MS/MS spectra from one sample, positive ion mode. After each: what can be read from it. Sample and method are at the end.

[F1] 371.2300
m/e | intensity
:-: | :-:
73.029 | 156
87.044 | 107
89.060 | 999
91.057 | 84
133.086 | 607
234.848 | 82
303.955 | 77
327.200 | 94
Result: [M+H]+ of C16H34O9; probably Octaethylene glycol, OCCOCCOCCOCCOCCOCCOCCOCCO or a near isomer. tR 0.8 min.
Peaks:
  m/z 73.029 C3H5O2+
  m/z 87.044 C4H7O2+
  m/z 89.060 C4H9O2+
  m/z 133.086 C6H13O3+
  m/z 327.200 C14H31O8+ (C2H4O lost)
Ranked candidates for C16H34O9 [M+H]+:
  Octaethylene glycol, OCCOCCOCCOCCOCCOCCOCCOCCO (45%)
  none of these (55%)

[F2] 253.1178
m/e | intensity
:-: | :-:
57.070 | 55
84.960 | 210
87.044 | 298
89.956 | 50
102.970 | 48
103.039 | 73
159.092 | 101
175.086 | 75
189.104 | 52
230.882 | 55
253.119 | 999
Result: Ion C12H17N2O4+, likely [M+H]+ of C12H16N2O4; structure open. tR 0.8 min.
Peaks:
  m/z 57.070 C4H9+
  m/z 87.044 C4H7O2+
  m/z 103.039 C4H7O3+
  m/z 159.092 C10H11N2+ (C2H6O4 lost)
  m/z 253.119 precursor

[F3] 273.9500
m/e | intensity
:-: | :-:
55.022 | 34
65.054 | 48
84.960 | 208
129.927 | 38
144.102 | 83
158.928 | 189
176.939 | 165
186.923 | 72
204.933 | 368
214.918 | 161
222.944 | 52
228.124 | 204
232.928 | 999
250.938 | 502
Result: Reads as inorganic or metal-containing ion. tR 1.0 min.

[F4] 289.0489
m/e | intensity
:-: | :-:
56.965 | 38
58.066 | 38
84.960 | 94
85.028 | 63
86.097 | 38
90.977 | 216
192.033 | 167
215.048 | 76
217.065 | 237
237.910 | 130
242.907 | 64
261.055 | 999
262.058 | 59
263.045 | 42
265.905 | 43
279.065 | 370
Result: Tentative composition C18H9O4+. tR 0.9 min.
Peaks:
  m/z 217.065 C16H9O+ (C2O3 lost)
  m/z 261.055 C17H9O3+ (CO lost)

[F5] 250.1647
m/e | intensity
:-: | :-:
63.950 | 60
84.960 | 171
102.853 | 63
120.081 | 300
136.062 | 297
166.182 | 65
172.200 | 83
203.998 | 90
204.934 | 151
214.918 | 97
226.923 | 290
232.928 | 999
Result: Tentative composition C11H24NO5+. A better scan would help confirm this. Much of the strong signal is not assigned to this ion. tR 0.8 min.

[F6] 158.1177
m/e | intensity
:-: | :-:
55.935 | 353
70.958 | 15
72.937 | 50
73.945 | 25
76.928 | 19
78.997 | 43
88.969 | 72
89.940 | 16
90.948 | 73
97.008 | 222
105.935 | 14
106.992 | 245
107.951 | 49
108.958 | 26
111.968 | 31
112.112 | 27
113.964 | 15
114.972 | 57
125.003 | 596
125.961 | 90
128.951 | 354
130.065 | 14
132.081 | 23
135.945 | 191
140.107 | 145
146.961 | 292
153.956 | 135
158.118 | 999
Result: Composition C8H16NO2+; not identified further. A better scan would help confirm this. Much of the strong signal is not assigned to this ion. tR 0.9 min.

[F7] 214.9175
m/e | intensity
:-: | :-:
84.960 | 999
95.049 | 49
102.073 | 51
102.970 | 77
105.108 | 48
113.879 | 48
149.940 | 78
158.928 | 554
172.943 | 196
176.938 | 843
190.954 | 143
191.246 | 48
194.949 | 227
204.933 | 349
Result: Reads as inorganic or metal-containing ion. tR 0.7 min.

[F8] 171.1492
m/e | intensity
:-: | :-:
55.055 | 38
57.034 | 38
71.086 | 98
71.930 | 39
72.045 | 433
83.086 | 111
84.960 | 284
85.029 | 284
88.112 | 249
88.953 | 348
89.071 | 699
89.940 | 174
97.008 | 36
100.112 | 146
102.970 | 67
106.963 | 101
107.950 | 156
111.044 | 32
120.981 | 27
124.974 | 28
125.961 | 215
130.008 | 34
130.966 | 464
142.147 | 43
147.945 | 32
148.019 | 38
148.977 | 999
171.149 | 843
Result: Tentative composition C9H19N2O+. Much of the strong signal is not assigned to this ion. tR 1.0 min.

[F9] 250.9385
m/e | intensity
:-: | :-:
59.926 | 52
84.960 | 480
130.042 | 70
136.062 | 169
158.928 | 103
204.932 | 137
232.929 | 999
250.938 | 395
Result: Reads as inorganic or metal-containing ion. tR 0.8 min.

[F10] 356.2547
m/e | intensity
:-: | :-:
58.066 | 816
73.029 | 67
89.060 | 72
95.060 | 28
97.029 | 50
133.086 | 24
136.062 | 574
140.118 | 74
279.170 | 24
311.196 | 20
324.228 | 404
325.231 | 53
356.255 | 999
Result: Losses from the precursor: CH4O to 324.228. Low-mass fragments fit 97.029 C5H5O2+, 89.060 C4H9O2+, 73.029 C3H5O2+, 58.066 C3H8N+. tR 0.8 min.

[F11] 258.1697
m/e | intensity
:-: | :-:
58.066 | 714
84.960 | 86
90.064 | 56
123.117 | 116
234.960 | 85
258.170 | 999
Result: Tentative composition C13H24NO4+. tR 0.9 min.
Peaks:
  m/z 58.066 C3H8N+
  m/z 123.117 C9H15+
  m/z 258.170 precursor
Ranked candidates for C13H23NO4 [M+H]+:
  4-oxo-4-(2,2,6,6-tetramethylpiperidin-4-yl)oxybutanoic acid, CC1(C)CC(OC(=O)CCC(=O)O)CC(C)(C)N1 (14%)
  C=CCN(C(=O)OC(C)(C)C)C(=O)OC(C)(C)C (5%)
  COC(=O)CC(=O)OC1CC(C)(C)NC(C)(C)C1 (4%)
  C=CCOC(=O)N(C)C(C)C(=O)OCCCCC (3%)
  none of these (74%)

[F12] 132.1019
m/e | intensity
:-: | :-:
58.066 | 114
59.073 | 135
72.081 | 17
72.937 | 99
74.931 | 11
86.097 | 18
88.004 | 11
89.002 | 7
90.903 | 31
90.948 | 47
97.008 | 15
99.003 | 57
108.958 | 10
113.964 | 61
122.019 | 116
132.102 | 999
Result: Composition C6H14NO2+; not identified further. tR 0.9 min.

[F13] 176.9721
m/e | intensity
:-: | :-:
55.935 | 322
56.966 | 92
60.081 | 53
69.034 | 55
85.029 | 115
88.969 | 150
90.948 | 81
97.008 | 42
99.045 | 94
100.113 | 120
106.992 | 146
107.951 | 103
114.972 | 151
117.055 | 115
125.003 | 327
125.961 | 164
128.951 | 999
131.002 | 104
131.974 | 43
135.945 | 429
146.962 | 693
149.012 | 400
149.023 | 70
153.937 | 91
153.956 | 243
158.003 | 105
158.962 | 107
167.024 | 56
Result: Reads as inorganic or metal-containing ion. tR 0.9 min.

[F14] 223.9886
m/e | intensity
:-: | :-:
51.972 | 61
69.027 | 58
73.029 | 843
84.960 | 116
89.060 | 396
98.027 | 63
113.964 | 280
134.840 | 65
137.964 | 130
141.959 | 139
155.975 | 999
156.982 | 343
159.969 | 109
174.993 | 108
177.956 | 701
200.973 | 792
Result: Reads as inorganic or metal-containing ion. tR 1.0 min.

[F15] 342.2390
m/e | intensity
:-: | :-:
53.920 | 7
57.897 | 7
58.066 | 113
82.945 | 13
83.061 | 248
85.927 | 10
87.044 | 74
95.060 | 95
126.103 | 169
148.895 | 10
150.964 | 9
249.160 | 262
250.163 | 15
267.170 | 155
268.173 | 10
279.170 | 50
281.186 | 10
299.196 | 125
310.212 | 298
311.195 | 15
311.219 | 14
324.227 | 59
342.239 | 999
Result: Tentative composition C17H32N3O4+. tR 0.8 min.
Peaks:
  m/z 58.066 C3H8N+
  m/z 83.061 C4H7N2+
  m/z 87.044 C4H7O2+
  m/z 95.060 C5H7N2+
  m/z 126.103 C6H12N3+
  m/z 249.160 C14H21N2O2+ (C3H11NO2 lost)
  m/z 267.170 C14H23N2O3+ (C3H9NO lost)
  m/z 279.170 C15H23N2O3+ (C2H9NO lost)
  m/z 299.196 C15H27N2O4+ (C2H5N lost)
  m/z 310.212 C16H28N3O3+ (CH4O lost)
  m/z 324.227 C17H30N3O3+ (H2O lost)
  m/z 342.239 precursor

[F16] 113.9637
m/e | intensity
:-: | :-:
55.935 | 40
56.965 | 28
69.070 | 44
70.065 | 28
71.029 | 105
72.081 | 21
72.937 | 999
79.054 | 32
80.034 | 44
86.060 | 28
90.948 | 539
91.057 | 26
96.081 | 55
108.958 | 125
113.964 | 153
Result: Reads as iron adduct ion (FeC2H4NO+). tR 0.8 min.

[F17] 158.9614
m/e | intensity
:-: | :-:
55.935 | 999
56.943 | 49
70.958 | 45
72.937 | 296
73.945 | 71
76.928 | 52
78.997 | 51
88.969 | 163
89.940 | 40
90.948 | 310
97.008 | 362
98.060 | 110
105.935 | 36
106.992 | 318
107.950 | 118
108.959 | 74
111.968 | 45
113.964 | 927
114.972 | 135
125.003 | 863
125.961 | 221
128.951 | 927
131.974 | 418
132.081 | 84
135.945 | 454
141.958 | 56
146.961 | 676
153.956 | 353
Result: Reads as inorganic or metal-containing ion. tR 0.9 min.

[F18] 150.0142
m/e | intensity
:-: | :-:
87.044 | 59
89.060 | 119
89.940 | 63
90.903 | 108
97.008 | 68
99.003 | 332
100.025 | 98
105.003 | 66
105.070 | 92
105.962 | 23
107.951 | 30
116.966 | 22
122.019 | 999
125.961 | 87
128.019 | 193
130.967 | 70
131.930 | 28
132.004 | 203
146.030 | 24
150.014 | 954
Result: Losses from the precursor: H2O to 132.004, CO to 122.019. tR 1.0 min.

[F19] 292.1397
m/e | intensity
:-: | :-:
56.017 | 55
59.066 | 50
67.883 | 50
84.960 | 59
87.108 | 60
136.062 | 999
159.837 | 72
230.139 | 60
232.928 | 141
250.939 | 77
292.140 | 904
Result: No annotation. tR 0.9 min.

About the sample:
Source given for the study: environmental samples
Acquired on: Q Exactive
Preparation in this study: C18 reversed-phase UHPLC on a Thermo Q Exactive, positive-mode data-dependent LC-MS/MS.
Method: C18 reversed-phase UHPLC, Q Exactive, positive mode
Study: EMP 500 Metabolomics
